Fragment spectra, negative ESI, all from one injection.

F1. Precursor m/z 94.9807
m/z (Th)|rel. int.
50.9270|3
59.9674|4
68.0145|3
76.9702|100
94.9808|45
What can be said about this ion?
Ion CH3O3S-, likely [M-H]- of CH4O3S; structure open. This scan alone may not settle the call. Elutes at 17 s. Energy setting: 77.
Structure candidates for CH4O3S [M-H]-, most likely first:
  Methanesulfonic acid, CS(=O)(=O)O (0.29)
  C=S(=O)(O)O (0.04)
  none of these (0.67)
Fragment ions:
  94.9808 CH3O3S- precursor
  76.9702 CHO2S- loss of H2O

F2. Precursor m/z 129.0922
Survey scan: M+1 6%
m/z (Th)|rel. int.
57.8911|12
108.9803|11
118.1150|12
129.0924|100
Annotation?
Ion formula C7H13O2-; adduct and structure open. Elutes at 23 s. Energy setting: 77.

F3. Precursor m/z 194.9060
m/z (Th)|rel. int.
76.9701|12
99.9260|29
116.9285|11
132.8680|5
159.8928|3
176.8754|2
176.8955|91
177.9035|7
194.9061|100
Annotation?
Reads as inorganic or metal-containing ion. Elutes at 22 s. Energy setting: 77.

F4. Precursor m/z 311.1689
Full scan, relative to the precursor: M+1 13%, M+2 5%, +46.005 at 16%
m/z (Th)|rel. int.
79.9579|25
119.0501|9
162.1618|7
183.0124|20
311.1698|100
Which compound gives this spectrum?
Tentatively 4-undecan-3-ylbenzenesulfonic acid, CCCCCCCCC(CC)c1ccc(S(=O)(=O)O)cc1 or a related isomer (C17H28O3S, [M-H]-). Elutes at 19 s. Energy setting: 77.
Structure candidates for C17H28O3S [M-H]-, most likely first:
  C11-LAS, CCCCCCC(CCCC)c1ccc(S(=O)(=O)O)cc1 (0.25)
  4-undecan-3-ylbenzenesulfonic acid, CCCCCCCCC(CC)c1ccc(S(=O)(=O)O)cc1 (0.07)
  4-undecan-2-ylbenzenesulfonic acid, CCCCCCCCCC(C)c1ccc(S(=O)(=O)O)cc1 (0.04)
  none of these (0.64)
Fragment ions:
  311.1698 C17H27O3S- precursor
  183.0124 C8H7O3S-
  119.0501 C8H7O-

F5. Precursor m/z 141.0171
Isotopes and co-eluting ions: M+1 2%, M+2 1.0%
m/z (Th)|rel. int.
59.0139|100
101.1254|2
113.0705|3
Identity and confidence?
Probably not a sample metabolite as such: salt cluster ion, C4H6O4Na-. This scan alone may not settle the call. Elutes at 21 s. Energy setting: 77.

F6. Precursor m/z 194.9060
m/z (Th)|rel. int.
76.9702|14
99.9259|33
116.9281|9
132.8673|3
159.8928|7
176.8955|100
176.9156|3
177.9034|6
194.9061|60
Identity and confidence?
Reads as inorganic or metal-containing ion. Elutes at 19 s. Energy setting: 77.

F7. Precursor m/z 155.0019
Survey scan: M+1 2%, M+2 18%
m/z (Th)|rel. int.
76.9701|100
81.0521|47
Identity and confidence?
Tentative composition C3H7O5S-. This scan alone may not settle the call. Elutes at 17 s. Energy setting: 77.
Fragment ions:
  76.9701 CHO2S- loss of C2H6O3

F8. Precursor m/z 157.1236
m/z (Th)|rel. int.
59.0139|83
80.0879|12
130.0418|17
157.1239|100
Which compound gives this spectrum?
Ion C9H17O2-, likely [M-H]- of C9H18O2; structure open. The spectrum may be mixed. Elutes at 18 s. Energy setting: 77.
Structure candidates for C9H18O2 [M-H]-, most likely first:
  Heptyl acetate, CCCCCCCOC(C)=O (0.28)
  none of these (0.72)
Fragment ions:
  157.1239 C9H17O2- precursor
  59.0139 C2H3O2- loss of C7H14

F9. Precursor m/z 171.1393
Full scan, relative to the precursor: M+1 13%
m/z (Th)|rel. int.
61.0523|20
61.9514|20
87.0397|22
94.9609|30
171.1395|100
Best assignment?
Tentative composition C10H19O2-. Elutes at 18 s. Energy setting: 77.

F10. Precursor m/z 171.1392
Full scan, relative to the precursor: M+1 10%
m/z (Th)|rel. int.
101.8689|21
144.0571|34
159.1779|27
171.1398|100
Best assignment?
Tentative composition C10H19O2-. Elutes at 22 s. Energy setting: 77.

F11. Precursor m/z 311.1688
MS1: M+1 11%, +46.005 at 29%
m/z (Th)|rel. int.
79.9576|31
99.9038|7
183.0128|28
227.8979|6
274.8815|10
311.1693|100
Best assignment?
Ion C17H27O3S-, likely [M-H]- of C17H28O3S; structure open. Elutes at 23 s. Energy setting: 77.
Structure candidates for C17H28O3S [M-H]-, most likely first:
  C11-LAS, CCCCCCC(CCCC)c1ccc(S(=O)(=O)O)cc1 (0.04)
  4-undecan-3-ylbenzenesulfonic acid, CCCCCCCCC(CC)c1ccc(S(=O)(=O)O)cc1 (0.04)
  2-undecan-4-ylbenzenesulfonic acid, CCCCCCCC(CCC)c1ccccc1S(=O)(=O)O (0.04)
  2-undecan-6-ylbenzenesulfonic acid, CCCCCC(CCCCC)c1ccccc1S(=O)(=O)O (0.03)
  none of these (0.85)
Fragment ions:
  311.1693 C17H27O3S- precursor
  183.0128 C8H7O3S-

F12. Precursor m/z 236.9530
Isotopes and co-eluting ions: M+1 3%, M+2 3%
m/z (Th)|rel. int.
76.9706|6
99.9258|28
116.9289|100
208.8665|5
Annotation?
Reads as inorganic or metal-containing ion. This scan alone may not settle the call. Elutes at 21 s. Energy setting: 77.

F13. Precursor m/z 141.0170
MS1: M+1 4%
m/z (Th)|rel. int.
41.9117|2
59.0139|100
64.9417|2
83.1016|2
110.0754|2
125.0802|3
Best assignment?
Probably not a sample metabolite as such: salt cluster ion, C4H6O4Na-. This scan alone may not settle the call. Elutes at 24 s. Energy setting: 77.

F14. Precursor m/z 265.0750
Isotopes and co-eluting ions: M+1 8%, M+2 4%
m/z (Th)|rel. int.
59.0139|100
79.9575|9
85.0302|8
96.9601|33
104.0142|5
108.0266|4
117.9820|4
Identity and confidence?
Ion C10H17O6S-, likely [M-H]- of C10H18O6S; structure open. This scan alone may not settle the call. Elutes at 22 s. Energy setting: 77.
Fragment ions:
  96.9601 HO4S-
  85.0302 C4H5O2-
  59.0139 C2H3O2-

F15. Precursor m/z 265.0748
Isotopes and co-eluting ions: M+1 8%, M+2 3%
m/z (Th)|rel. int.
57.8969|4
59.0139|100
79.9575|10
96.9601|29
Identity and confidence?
Ion C10H17O6S-, likely [M-H]- of C10H18O6S; structure open. This scan alone may not settle the call. Elutes at 25 s. Energy setting: 77.
Fragment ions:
  96.9601 HO4S-
  59.0139 C2H3O2-

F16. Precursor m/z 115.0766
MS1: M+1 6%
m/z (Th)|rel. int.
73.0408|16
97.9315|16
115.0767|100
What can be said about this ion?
Ion C6H11O2-, likely [M-H]- of C6H12O2; structure open. Elutes at 18 s. Energy setting: 77.

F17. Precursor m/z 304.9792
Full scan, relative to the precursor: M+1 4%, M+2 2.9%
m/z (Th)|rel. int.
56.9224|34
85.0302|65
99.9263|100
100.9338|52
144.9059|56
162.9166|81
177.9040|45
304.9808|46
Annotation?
Reads as inorganic or metal-containing ion. Elutes at 22 s. Energy setting: 77.

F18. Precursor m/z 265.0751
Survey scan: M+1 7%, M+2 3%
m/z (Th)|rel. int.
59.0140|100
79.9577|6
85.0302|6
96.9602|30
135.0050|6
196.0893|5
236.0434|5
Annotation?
Tentative composition C10H17O6S-. This scan alone may not settle the call. Elutes at 19 s. Energy setting: 77.
Fragment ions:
  96.9602 HO4S-
  85.0302 C4H5O2-
  59.0140 C2H3O2-

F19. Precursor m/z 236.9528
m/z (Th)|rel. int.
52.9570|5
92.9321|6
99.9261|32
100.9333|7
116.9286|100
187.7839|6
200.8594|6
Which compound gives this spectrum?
Reads as inorganic or metal-containing ion. This scan alone may not settle the call. Elutes at 25 s. Energy setting: 77.

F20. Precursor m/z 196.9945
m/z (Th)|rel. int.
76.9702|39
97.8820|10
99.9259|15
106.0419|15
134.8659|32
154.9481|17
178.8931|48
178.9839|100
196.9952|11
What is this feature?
Reads as inorganic or metal-containing ion. Elutes at 22 s. Energy setting: 77.

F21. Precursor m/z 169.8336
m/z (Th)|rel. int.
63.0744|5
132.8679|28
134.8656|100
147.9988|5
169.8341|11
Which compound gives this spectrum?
Reads as inorganic or metal-containing ion. Elutes at 25 s. Energy setting: 77.

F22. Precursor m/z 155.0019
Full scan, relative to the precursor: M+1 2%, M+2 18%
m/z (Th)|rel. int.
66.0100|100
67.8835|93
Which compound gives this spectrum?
Tentative composition C3H7O5S-. This scan alone may not settle the call. Elutes at 24 s. Energy setting: 77.

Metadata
Acquired on: Thermo Orbitrap Exploris 240
This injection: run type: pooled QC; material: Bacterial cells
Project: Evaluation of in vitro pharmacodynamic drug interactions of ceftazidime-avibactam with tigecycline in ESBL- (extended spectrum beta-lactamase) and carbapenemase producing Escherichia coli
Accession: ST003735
